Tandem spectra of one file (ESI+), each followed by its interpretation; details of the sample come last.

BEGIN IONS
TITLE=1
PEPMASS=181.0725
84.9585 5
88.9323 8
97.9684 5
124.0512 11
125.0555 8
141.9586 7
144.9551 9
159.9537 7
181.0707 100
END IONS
Composition C7H9N4O2+; not identified further. This scan alone may not settle the call. It comes off at 1.7 min.

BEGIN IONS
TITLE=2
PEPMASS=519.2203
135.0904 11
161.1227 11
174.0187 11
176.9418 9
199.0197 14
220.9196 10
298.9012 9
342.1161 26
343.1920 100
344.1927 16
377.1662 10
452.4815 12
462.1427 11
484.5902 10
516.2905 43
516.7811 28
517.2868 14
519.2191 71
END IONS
Tentative composition C25H36NaO10+. It comes off at 3.0 min.

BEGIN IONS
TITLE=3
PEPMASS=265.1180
84.0421 9
91.0541 10 C7H7+ loss of C6H10N2O4
129.0632 8
130.0501 100 C5H8NO3+ loss of C8H9NO
136.0690 9
147.0732 5
178.9428 5
194.0406 6
202.0869 4 C12H12NO2+ loss of CH5NO2
210.9500 5
220.0932 8
220.1388 4
249.0388 8
249.1084 5
265.1158 39 C13H17N2O4+ (precursor)
END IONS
Tentatively Phenylacetylglutamine, NC(=O)CCC(NC(=O)Cc1ccccc1)C(=O)O or a related isomer (C13H16N2O4, [M+H]+). Class: Carboxylic acids and derivatives. This scan alone may not settle the call. It comes off at 2.2 min.
Candidates for C13H16N2O4 [M+H]+, with the chance of each: Phenylacetylglutamine, NC(=O)CCC(NC(=O)Cc1ccccc1)C(=O)O 27%; other 73%

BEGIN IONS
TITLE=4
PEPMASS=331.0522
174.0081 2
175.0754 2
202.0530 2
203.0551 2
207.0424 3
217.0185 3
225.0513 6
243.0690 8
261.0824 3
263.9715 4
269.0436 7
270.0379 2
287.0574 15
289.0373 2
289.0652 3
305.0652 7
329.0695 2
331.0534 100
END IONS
Tentative composition C10H16KN2O8+. This ion alone may not settle the call. It comes off at 0.3 min.

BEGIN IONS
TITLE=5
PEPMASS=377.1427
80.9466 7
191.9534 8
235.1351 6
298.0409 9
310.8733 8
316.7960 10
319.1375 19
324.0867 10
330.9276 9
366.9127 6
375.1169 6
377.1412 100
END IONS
Tentative composition C17H21N4O6+. This scan alone may not settle the call. It comes off at 2.4 min.

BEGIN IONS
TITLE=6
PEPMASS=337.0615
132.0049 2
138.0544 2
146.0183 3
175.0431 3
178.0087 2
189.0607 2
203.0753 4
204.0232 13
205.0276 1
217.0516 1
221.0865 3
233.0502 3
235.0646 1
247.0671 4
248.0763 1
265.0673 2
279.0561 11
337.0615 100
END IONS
Formula candidates: C13H13N4O5S+ (score 0.12, explains 94%). It comes off at 0.3 min.

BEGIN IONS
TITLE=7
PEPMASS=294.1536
132.0652 31 C5H10NO3+ loss of C7H14O4
160.0602 100 C6H10NO4+ loss of C6H14O3
161.0629 6
247.0920 4
END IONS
Likely formula C12H23NO7 ([M+H]+, ion C12H24NO7+). Class: Carboxylic acids and derivatives. It comes off at 0.5 min.

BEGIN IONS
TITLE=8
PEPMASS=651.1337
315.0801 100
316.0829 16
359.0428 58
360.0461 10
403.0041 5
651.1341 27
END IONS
Formula candidates: C30H28NaO15+ (score 0.14, explains 96%). It comes off at 0.3 min.

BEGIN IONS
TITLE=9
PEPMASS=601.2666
227.1183 16 C14H15N2O+
228.0890 11
255.1093 13 C10H15N4O4+
283.1050 12
285.1215 16
301.1185 70 C16H17N2O4+
301.1512 59
302.1262 23
302.1506 17
303.1249 11
321.1431 12
344.1234 11 C17H18N3O5+
414.9274 15
466.3089 17
516.9319 12
539.7991 13
598.3420 19
601.2634 100 C33H37N4O7+ (precursor)
END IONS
Likely formula C33H36N4O7 ([M+H]+, ion C33H37N4O7+). This scan alone may not settle the call. It comes off at 2.9 min.

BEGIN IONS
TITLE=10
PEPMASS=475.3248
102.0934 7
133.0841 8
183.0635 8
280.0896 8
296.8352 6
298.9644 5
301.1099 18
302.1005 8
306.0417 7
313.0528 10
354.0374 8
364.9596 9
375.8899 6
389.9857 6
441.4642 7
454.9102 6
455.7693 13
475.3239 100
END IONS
Composition C24H44N4NaO4+; not identified further. This ion alone may not settle the call. It comes off at 2.7 min.

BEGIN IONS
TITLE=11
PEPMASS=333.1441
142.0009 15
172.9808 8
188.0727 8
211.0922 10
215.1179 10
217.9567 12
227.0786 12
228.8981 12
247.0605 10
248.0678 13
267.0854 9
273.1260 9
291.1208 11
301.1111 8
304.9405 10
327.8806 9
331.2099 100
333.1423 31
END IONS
Composition C17H21N2O5+; not identified further. This scan alone may not settle the call. Much of the strong signal is not assigned to this ion. It comes off at 2.9 min.

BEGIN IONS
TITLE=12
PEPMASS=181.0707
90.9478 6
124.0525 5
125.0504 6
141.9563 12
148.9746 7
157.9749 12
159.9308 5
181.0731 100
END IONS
Tentative composition C7H9N4O2+. This scan alone may not settle the call. It comes off at 1.8 min.

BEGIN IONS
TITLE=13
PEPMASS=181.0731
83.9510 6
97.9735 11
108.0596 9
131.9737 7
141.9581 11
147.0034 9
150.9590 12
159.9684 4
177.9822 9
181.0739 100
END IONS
Composition C7H9N4O2+; not identified further. This scan alone may not settle the call. It comes off at 1.1 min.

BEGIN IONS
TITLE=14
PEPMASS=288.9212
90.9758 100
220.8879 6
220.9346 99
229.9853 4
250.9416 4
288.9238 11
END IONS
Likely inorganic or metal-containing ion. This scan alone may not settle the call. It comes off at 0.2 min.

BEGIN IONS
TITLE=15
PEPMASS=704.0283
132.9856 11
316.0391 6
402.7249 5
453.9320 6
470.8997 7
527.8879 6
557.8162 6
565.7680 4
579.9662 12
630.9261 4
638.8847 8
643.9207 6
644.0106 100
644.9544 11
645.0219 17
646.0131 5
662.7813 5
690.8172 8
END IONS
Neutral losses: C3H9N to 644.9544, C2H4O2 to 644.0106. It comes off at 1.2 min.

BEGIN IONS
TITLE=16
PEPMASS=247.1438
144.0785 6
145.0843 4
146.0595 36 C9H8NO+ loss of C5H11NO
147.0635 12
188.0706 100 C11H10NO2+ loss of C3H9N
189.0712 26
247.1428 19 C14H19N2O2+ (precursor)
END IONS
Composition C14H19N2O2+; not identified further. This scan alone may not settle the call. It comes off at 2.0 min.

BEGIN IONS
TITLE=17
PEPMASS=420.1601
80.9471 9
187.1224 7 C12H15N2+
196.0984 8
212.1364 7
221.9010 8
224.9325 9
226.9799 7
261.9386 7
271.1499 7
290.9604 6
299.1395 100
300.1436 35
300.1906 11
316.9389 10
335.0061 8
361.1018 7
373.8543 7
418.1413 16
END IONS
Likely formula C20H25N3O5S ([M+H]+, ion C20H26N3O5S+). This scan alone may not settle the call. It comes off at 3.1 min.

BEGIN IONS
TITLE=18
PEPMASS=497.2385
112.0778 8
193.0320 15 C6H9O7+
227.1441 19 C16H19O+
255.0027 8
257.1901 60 C18H25O+
258.1856 11
259.0410 16
260.1080 10
276.2002 9
278.1223 9
285.1835 41 C19H25O2+
286.1823 15
303.1949 100 C19H27O3+ loss of C6H10O7
304.2029 10
320.1295 29
321.2097 43 C19H29O4+ loss of C6H8O6
322.2244 10
494.2756 15
END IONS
Tentative composition C25H37O10+. This scan alone may not settle the call. It comes off at 3.0 min.

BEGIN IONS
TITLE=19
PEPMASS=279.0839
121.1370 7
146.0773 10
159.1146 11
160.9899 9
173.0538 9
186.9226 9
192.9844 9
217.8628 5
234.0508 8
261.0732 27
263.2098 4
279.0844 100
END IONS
Tentative composition C12H16NaO6+. This scan alone may not settle the call. It comes off at 2.7 min.

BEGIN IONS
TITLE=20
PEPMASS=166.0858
102.9739 4
103.0531 5 C8H7+ loss of CH5NO2
120.0218 7
120.0544 10
120.0792 100 C8H10N+ phenylalanine immonium
131.0488 7 C9H7O+ loss of H2O + NH3
143.9946 5
166.0836 16
END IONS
Likely Phenylalanine, NC(Cc1ccccc1)C(=O)O (C9H11NO2, [M+H]+). It comes off at 0.6 min.
Candidates for C9H11NO2 [M+H]+, with the chance of each: Phenylalanine, NC(Cc1ccccc1)C(=O)O 74%; other 26%

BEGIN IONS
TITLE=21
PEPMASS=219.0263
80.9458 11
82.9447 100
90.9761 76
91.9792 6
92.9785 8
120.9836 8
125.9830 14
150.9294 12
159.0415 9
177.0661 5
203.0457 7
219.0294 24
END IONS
Likely inorganic or metal-containing ion. This scan alone may not settle the call. It comes off at 0.2 min.

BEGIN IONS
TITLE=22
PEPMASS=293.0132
115.9603 10 CH3NNaS2+ loss of C8H7N3O2
160.0641 15
202.1086 9
216.9804 7
247.0961 8
250.9854 7
293.0144 100 C9H10N4NaO2S2+ (precursor)
END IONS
Likely sulfamethizole, Cc1nnc(NS(=O)(=O)c2ccc(N)cc2)s1 (C9H10N4O2S2, [M+Na]+). This ion alone may not settle the call. It comes off at 2.5 min.

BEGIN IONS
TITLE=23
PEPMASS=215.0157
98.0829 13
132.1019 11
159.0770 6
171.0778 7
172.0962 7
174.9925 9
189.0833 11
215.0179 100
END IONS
Tentative composition C6H8NaO7+. This scan alone may not settle the call. It comes off at 0.4 min.

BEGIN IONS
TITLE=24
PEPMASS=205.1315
144.9980 5
157.9655 5
161.0925 6 C9H14NaO+ loss of CH4N2
178.1222 29 C9H17NNaO+ loss of HCN
179.1326 6
205.1315 100 C10H18N2NaO+ (precursor)
END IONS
Composition C10H18N2NaO+; not identified further. This scan alone may not settle the call. It comes off at 3.0 min.

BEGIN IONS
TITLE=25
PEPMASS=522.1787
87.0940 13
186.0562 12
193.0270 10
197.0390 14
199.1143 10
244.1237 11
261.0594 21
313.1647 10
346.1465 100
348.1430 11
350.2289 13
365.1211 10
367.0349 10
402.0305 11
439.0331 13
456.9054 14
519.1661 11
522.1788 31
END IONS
Neutral losses: C6H8O6 to 346.1465. Formula candidates: C25H32NO9S+ (score 0.09, explains 76%). It comes off at 3.1 min.

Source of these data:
Organism or sample type: Homo sapiens
MS platform: maXis
Preparation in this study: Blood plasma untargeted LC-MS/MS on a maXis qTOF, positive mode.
Time: 000 min after dosing
Material: blood plasma
Method: LC-MS/MS positive mode maXis
Clinical group: before antibiotics
Treatment: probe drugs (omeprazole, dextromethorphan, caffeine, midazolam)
Dataset: INN - Drug Metabolism Blood
Repository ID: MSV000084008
